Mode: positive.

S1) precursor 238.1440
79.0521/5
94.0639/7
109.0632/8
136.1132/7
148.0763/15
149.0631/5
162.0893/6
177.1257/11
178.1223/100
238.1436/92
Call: C13H20NO3+; most likely C13H19NO3 as [M+H]+. No structure assigned. A better scan would help confirm this. Retention time: 191 s.
Fragment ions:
  94.0639 C6H8N+
  109.0632 C7H9O+
  162.0893 C10H12NO+ (loss of C3H8O2)
  177.1257 C12H17O+ (loss of CH3NO2)
  178.1223 C11H16NO+ (loss of C2H4O2)
  238.1436 C13H20NO3+ precursor

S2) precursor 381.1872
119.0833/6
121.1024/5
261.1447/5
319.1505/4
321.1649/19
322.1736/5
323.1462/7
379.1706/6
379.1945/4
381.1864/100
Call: Ion formula C18H30NaO7+; adduct and structure open. A better scan would help confirm this. Retention time: 193 s.

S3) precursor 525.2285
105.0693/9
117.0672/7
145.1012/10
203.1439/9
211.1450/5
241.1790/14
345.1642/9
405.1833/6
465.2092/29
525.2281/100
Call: Best ion formula, uncertain: C24H38NaO11+. A better scan would help confirm this. Retention time: 193 s.
Fragment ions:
  105.0693 C8H9+
  241.1790 C14H25O3+
  345.1642 C18H26NaO5+
  405.1833 C20H30NaO7+
  465.2092 C24H33O9+ (loss of H5NaO2)
  525.2281 C24H38NaO11+ precursor

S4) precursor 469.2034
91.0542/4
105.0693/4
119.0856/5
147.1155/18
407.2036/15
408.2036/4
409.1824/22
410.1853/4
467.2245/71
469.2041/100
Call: Ion formula C21H34NaO10+; adduct and structure open. This ion alone may not settle the call. Retention time: 194 s.

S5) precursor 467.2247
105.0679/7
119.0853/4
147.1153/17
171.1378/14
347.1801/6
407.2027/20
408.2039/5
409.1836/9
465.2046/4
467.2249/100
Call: C22H36NaO9+; most likely C22H36O9 as [M+Na]+. No structure assigned. A better scan would help confirm this. Retention time: 196 s.
Fragment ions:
  119.0853 C9H11+
  147.1153 C11H15+
  347.1801 C18H28NaO5+
  467.2249 C22H36NaO9+ precursor

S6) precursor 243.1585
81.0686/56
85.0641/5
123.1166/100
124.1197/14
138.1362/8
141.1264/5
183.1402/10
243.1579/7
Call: C13H23O4+; most likely C13H22O4 as [M+H]+. No structure assigned. A better scan would help confirm this. Retention time: 203 s.
Fragment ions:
  81.0686 C6H9+
  85.0641 C5H9O+
  123.1166 C9H15+
  141.1264 C9H17O+
  243.1579 C13H23O4+ precursor

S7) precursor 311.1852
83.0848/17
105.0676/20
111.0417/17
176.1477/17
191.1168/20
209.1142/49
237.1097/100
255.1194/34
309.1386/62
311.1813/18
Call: Best ion formula, uncertain: C17H27O5+. A better scan would help confirm this. Some main peaks are unassigned, so the spectrum may be mixed. Retention time: 203 s.

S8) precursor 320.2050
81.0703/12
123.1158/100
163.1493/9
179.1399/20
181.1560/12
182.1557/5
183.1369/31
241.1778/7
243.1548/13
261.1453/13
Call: Best ion formula, uncertain: C15H30NO6+. A better scan would help confirm this. Retention time: 206 s.
Fragment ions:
  81.0703 C6H9+
  123.1158 C9H15+
  183.1369 C11H19O2+
  241.1778 C14H25O3+ (loss of CH5NO3)

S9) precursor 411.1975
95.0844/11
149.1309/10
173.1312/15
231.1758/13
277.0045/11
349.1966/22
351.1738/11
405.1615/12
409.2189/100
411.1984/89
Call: Ion formula C19H32NaO8+; adduct and structure open. A better scan would help confirm this. Retention time: 209 s.

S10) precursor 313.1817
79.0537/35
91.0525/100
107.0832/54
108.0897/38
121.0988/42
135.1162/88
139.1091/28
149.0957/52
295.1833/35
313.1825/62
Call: Fragments with one fitting formula: 149.0957 C10H13O+, 135.1162 C10H15+, 79.0537 C6H7+. No formula scored well. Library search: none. Retention time: 210 s.

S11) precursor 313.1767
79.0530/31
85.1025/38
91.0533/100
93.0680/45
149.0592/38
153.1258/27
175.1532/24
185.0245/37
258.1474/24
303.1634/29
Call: Fragments with one fitting formula: 91.0533 C7H7+, 79.0530 C6H7+. Commonly read as 91.0533 (benzyl or tropylium), though other structures fit. No formula scored well. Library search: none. Retention time: 211 s.

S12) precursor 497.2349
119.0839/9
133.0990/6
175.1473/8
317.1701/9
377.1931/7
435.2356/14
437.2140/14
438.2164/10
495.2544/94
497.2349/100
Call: Best ion formula, uncertain: C23H38NaO10+. Retention time: 213 s.

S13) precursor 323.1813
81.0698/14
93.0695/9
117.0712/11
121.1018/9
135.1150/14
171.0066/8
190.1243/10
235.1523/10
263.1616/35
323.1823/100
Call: Best ion formula, uncertain: C16H28NaO5+. A better scan would help confirm this. Retention time: 213 s.

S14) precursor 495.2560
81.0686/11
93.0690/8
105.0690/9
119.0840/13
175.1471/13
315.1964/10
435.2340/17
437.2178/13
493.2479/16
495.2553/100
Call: Fragments with one fitting formula: 119.0840 C9H11+, 105.0690 C8H9+, 93.0690 C7H9+, 81.0686 C6H9+. No formula scored well. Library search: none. Retention time: 214 s.

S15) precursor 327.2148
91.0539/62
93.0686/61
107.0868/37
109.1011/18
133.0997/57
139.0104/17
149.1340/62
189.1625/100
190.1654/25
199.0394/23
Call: C18H31O5+; most likely C18H30O5 as [M+H]+. No structure assigned. A better scan would help confirm this. Retention time: 219 s.
Fragment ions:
  91.0539 C7H7+
  93.0686 C7H9+
  109.1011 C8H13+
  133.0997 C10H13+
  189.1625 C14H21+

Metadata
Organism: Homo sapiens
MS platform: maXis
Study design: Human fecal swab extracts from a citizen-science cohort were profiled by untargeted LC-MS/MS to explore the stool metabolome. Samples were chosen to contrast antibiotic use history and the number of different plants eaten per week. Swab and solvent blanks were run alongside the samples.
Material: feces (swab extract)
Extract: 90% ethanol
Study: AMG 500 09202016
Repository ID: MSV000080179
